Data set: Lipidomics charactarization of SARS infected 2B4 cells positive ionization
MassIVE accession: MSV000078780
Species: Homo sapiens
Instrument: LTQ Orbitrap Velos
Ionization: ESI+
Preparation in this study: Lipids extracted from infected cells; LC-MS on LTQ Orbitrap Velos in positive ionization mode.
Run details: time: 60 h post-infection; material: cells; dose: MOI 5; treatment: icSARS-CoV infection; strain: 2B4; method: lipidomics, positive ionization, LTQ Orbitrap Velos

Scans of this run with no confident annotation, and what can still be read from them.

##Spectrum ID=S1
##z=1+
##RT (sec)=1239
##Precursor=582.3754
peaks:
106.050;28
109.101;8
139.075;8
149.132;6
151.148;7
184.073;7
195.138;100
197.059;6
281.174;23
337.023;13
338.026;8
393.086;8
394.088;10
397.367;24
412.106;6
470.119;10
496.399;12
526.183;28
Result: Probably LPS 22:0, C28H56NO9P, as [M+H]+. Estimated probability 0.75.
Assigned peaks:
106.050 = C3H8NO3+
109.101 = C8H13+
139.075 = C8H11O2+
149.132 = C11H17+
151.148 = C11H19+
184.073 = C5H15NO4P+
195.138 = C12H19O2+
197.059 = C13H9O2+
281.174 = C16H25O4+
397.367 = C25H49O3+

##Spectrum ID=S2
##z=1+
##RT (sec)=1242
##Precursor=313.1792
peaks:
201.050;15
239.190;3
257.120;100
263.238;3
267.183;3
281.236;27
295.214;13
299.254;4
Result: Tentative composition C20H25O3+. This scan alone may not settle the call. Some main peaks are unassigned, so the spectrum may be mixed.

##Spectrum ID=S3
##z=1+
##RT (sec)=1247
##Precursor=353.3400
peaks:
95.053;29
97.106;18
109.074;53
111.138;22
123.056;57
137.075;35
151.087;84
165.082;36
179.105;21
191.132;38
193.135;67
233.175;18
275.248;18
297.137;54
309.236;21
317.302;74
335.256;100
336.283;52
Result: Ion formula C23H45O2+; adduct and structure open. This scan alone may not settle the call. Some main peaks are unassigned, so the spectrum may be mixed.

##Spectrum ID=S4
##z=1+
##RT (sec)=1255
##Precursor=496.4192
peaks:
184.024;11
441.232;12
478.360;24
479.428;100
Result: Tentative composition C26H58NO7+. This scan alone may not settle the call. Some main peaks are unassigned, so the spectrum may be mixed.

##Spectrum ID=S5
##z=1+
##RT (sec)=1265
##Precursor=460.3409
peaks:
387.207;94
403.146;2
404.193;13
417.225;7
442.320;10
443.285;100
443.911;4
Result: Ion formula C28H46NO4+; adduct and structure open. This scan alone may not settle the call. Some main peaks are unassigned, so the spectrum may be mixed.

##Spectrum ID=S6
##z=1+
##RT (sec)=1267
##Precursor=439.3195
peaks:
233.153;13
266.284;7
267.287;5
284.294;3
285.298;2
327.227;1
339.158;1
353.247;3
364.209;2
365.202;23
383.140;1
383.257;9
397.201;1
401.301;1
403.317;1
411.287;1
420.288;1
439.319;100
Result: Tentative composition C29H43O3+. This scan alone may not settle the call.

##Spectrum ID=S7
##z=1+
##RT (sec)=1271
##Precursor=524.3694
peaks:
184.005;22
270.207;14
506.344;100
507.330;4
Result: Ion formula C26H55NO7P+; adduct and structure open. This scan alone may not settle the call. Some main peaks are unassigned, so the spectrum may be mixed.

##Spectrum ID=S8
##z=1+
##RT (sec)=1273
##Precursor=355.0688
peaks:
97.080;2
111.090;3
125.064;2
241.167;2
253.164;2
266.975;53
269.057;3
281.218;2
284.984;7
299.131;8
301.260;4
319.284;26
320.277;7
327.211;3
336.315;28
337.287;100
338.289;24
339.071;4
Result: Likely siloxane background ion. This scan alone may not settle the call. Estimated probability 0.93.

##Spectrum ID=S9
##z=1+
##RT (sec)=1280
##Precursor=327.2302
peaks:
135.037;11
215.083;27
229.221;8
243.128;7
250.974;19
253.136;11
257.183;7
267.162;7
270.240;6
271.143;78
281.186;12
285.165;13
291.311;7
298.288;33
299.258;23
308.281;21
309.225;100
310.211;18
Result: Tentative composition C22H31O2+. Some main peaks are unassigned, so the spectrum may be mixed.

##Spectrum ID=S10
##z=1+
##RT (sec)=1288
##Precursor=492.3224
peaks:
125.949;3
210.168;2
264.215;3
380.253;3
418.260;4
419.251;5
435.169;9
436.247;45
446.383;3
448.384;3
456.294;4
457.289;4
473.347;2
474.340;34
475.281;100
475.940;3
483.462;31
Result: Tentative composition C28H47NO4P+. This ion alone may not settle the call.

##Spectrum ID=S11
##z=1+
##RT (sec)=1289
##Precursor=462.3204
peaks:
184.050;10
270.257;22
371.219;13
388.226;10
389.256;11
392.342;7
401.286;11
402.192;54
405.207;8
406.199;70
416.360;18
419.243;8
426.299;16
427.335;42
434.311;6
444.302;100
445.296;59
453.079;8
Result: Tentative composition C27H44NO5+. Some main peaks are unassigned, so the spectrum may be mixed.

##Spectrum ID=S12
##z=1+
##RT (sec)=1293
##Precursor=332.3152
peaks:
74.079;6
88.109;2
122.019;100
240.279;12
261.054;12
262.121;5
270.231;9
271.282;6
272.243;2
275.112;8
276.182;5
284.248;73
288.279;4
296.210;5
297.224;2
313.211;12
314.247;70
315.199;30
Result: Tentative composition C19H42NO3+. This scan alone may not settle the call. Some main peaks are unassigned, so the spectrum may be mixed.

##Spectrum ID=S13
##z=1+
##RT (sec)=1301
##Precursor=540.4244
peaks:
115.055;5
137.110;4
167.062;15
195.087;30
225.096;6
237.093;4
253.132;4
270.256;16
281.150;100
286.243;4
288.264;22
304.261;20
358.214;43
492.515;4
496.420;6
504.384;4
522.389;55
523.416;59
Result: Tentative composition C31H58NO6+. Some main peaks are unassigned, so the spectrum may be mixed.

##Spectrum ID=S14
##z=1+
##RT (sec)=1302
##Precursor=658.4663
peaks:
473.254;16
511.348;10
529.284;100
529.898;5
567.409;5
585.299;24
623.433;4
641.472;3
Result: Ion formula C39H64NO7+; adduct and structure open. This scan alone may not settle the call. Some main peaks are unassigned, so the spectrum may be mixed.

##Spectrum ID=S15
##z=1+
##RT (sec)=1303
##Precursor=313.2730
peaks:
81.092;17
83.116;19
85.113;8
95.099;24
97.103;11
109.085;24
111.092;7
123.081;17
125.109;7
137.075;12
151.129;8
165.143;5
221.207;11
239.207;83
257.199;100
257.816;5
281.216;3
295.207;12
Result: Ion formula C19H37O3+; adduct and structure open. This scan alone may not settle the call. Some main peaks are unassigned, so the spectrum may be mixed.

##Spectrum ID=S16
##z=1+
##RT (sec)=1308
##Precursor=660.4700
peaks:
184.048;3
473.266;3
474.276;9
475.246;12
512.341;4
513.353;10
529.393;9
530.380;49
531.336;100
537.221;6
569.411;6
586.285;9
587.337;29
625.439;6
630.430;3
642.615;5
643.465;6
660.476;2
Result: Tentative composition C39H64NO7+. What was isolated is the M+2 isotope of that ion.

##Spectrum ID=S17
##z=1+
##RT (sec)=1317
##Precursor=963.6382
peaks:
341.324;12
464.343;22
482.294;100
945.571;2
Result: Ion formula C46H97N2O14P2+; adduct and structure open. This scan alone may not settle the call. Estimated probability 0.96.

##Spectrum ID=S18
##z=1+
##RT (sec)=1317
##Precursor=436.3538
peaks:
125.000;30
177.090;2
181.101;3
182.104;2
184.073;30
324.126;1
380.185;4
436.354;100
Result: Ion C23H51NO4P+, likely [M+H]+ of C23H50NO4P; structure open. Estimated probability 0.81.
Assigned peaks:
125.000 = C2H6O4P+
184.073 = C5H15NO4P+
436.354 = C23H51NO4P+ precursor
Candidates, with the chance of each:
2-[hydroxy(octadecoxy)phosphoryl]oxyethyl-trimethylazanium, CCCCCCCCCCCCCCCCCCOP(=O)([O-])OCC[N+](C)(C)C as [M+H]+ 48%
CCCCCCCCCCCCCCCCC(C)OP(=O)(O)OCC[N+](C)(C)C as [M+H]+ 5%
none of these 47%

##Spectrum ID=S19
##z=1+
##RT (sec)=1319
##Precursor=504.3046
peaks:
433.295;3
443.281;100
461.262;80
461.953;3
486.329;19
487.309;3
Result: Ion formula C23H48NNaO7P+; adduct and structure open. This scan alone may not settle the call.

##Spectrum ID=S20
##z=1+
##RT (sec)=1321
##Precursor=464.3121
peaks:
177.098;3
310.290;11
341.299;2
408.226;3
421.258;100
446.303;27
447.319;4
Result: Ion formula C23H47NO6P+; adduct and structure open. Likely class: Glycerophospholipids. This scan alone may not settle the call. Estimated probability 0.97.
Assigned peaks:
446.303 = C23H45NO5P+ loss of H2O

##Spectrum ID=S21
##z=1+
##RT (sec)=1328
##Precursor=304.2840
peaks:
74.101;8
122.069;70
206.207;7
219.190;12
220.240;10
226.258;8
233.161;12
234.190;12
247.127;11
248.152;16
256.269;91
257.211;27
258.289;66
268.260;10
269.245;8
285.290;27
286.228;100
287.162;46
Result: Tentative composition C17H38NO3+. This scan alone may not settle the call. Some main peaks are unassigned, so the spectrum may be mixed.

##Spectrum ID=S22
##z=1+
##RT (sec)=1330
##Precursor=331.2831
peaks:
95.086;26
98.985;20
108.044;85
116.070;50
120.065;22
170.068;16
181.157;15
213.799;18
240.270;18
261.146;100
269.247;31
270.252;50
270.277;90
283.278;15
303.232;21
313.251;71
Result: Tentative composition C19H39O4+. This scan alone may not settle the call.

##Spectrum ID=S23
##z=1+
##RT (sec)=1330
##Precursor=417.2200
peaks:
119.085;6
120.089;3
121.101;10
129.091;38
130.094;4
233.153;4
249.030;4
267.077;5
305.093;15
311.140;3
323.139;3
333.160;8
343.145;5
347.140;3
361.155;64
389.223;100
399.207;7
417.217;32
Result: Fragments with one fitting formula: 121.101 C9H13+, 119.085 C9H11+. No formula scored well. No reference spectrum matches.

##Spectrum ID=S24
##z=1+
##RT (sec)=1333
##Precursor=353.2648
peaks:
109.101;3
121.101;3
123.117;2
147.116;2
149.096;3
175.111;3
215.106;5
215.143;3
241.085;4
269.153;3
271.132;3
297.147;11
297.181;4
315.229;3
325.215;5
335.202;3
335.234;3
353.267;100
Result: Ion formula C19H38NaO4+; adduct and structure open. This ion alone may not settle the call.

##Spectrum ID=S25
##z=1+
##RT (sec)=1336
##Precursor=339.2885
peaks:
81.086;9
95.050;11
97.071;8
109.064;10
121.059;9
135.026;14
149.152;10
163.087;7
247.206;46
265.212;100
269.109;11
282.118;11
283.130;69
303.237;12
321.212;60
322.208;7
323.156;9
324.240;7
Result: Tentative composition C21H39O3+. This scan alone may not settle the call. Some main peaks are unassigned, so the spectrum may be mixed.
